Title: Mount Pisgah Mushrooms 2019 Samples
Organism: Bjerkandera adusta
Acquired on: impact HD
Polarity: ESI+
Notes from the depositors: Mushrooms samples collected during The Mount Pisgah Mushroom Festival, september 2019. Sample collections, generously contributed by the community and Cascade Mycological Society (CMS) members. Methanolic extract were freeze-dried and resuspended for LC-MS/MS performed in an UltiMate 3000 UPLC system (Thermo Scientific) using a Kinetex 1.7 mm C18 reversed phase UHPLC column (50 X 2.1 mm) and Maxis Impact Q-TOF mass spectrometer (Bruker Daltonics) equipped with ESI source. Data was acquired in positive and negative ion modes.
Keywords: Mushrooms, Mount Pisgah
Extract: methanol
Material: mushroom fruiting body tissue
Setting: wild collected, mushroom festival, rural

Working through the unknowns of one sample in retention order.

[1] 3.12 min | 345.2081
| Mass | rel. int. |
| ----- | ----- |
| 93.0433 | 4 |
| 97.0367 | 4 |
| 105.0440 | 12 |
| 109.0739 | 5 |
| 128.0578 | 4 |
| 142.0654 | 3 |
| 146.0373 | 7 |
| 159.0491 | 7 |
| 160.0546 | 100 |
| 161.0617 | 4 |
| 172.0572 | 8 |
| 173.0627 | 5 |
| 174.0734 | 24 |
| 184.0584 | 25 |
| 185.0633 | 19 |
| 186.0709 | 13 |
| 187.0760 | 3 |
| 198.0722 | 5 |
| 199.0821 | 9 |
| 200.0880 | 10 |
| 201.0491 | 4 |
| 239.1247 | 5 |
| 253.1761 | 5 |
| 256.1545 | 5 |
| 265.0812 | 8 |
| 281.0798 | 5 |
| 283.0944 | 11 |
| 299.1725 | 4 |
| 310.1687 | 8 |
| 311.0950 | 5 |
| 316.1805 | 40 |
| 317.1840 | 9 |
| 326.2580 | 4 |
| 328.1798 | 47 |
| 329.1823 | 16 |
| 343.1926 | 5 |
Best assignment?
Mass differences fit NH3 to 328.1798. Low-mass fragments fit 105.0440 C6H5N2+. No confident formula. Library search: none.

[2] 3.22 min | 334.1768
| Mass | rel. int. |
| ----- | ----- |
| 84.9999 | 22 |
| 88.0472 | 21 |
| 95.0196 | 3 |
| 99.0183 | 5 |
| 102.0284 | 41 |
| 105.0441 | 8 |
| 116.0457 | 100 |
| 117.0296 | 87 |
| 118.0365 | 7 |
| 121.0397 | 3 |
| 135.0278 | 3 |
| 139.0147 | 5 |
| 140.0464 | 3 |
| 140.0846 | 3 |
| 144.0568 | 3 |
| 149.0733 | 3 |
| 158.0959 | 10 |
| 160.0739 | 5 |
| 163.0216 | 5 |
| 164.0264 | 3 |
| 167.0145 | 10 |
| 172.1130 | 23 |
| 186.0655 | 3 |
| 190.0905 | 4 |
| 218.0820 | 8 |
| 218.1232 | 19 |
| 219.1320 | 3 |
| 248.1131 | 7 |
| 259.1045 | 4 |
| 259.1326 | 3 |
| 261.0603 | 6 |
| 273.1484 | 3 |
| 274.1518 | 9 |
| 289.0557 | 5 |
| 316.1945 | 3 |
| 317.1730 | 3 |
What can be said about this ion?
Low-mass fragments fit 172.1130 C12H14N+, 158.0959 C11H12N+, 105.0441 C6H5N2+. No confident formula. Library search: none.

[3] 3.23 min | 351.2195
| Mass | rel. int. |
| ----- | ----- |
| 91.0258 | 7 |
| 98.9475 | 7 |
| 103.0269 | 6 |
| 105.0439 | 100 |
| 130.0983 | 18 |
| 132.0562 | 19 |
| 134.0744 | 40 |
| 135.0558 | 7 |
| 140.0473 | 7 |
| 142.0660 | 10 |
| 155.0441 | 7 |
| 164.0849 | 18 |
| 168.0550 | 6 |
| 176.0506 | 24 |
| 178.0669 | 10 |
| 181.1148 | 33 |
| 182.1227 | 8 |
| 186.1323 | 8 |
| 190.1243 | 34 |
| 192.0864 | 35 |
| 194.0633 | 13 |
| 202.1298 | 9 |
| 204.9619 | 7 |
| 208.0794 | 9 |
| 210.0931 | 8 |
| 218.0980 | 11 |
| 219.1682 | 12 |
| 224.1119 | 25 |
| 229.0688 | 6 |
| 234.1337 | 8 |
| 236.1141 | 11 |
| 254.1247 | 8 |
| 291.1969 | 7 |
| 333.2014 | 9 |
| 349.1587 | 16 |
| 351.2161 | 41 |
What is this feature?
Low-mass fragments fit 142.0660 C10H8N+, 105.0439 C6H5N2+. No confident formula. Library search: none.

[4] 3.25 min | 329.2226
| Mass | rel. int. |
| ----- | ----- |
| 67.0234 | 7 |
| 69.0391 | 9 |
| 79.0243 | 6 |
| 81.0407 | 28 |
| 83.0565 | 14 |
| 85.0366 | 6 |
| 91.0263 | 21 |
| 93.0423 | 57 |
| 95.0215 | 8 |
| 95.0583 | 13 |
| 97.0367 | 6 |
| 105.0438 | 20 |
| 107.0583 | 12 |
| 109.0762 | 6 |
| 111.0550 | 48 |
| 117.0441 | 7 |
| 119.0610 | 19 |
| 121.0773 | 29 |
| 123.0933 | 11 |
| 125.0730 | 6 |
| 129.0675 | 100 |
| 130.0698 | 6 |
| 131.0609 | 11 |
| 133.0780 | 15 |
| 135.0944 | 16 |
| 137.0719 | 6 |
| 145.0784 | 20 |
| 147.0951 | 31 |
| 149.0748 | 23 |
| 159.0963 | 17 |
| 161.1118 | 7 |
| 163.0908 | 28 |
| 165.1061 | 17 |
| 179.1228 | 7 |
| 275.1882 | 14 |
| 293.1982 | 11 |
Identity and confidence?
Low-mass fragments fit 131.0609 C8H7N2+, 117.0441 C7H5N2+, 111.0550 C5H7N2O+, 109.0762 C6H9N2+. No confident formula. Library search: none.

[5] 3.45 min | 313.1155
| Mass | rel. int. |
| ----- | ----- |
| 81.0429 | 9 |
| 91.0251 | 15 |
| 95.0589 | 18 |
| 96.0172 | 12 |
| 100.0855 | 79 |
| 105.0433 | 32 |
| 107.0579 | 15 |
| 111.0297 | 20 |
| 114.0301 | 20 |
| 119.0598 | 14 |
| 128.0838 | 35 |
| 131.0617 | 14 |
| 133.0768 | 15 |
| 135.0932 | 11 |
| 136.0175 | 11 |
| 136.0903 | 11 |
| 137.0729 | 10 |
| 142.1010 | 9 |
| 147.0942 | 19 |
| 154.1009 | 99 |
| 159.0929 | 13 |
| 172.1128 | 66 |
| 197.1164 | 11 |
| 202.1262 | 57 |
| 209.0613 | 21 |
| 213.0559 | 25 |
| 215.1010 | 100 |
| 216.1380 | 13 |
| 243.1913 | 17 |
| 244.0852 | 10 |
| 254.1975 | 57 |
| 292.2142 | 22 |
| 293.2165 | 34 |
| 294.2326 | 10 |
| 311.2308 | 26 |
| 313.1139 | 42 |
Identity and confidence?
Low-mass fragments fit 172.1128 C12H14N+, 119.0598 C7H7N2+. No confident formula. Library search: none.

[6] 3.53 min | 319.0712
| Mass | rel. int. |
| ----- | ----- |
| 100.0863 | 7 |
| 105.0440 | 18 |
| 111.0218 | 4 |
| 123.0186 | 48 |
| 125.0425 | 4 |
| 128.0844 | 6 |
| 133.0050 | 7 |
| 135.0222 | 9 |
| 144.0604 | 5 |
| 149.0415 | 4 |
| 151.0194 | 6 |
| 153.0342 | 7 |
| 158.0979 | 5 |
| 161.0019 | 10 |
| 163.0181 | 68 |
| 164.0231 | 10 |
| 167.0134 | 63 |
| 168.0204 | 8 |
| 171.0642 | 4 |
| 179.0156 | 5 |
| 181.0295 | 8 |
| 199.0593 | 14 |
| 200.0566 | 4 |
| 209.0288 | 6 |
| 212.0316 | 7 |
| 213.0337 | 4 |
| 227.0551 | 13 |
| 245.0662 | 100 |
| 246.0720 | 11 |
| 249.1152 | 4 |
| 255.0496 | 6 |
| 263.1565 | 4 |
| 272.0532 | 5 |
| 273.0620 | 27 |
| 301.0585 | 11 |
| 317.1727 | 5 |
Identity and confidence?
Low-mass fragments fit 123.0186 C5H3N2O2+, 105.0440 C6H5N2+, 100.0863 C4H10N3+. Tentative formulas, best first: C11H16N2O7P+ (87% of fragment height). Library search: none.

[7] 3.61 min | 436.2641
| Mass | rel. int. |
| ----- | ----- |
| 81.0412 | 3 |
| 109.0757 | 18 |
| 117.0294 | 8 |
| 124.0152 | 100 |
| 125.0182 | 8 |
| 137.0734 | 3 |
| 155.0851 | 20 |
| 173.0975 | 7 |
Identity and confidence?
Low-mass fragments fit 155.0851 C12H11+, 109.0757 C6H9N2+. Tentative formulas, best first: C23H38N3O3S+ (75% of fragment height). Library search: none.

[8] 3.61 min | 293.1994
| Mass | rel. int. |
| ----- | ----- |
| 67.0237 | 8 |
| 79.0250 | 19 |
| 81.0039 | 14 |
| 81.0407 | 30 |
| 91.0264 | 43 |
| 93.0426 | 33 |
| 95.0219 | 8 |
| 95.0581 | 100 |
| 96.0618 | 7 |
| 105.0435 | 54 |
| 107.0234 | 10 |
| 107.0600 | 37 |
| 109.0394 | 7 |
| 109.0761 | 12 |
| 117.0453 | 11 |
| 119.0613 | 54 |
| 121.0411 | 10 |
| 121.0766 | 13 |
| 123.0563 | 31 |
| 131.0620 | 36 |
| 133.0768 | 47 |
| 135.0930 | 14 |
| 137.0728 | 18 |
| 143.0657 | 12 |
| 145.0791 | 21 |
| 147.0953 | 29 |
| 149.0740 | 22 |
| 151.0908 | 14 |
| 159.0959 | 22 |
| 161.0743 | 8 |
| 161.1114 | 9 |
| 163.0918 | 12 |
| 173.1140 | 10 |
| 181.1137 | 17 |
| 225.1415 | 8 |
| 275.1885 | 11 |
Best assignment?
Mass differences fit H2O to 275.1885. Low-mass fragments fit 109.0761 C6H9N2+, 107.0600 C6H7N2+. No confident formula. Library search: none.
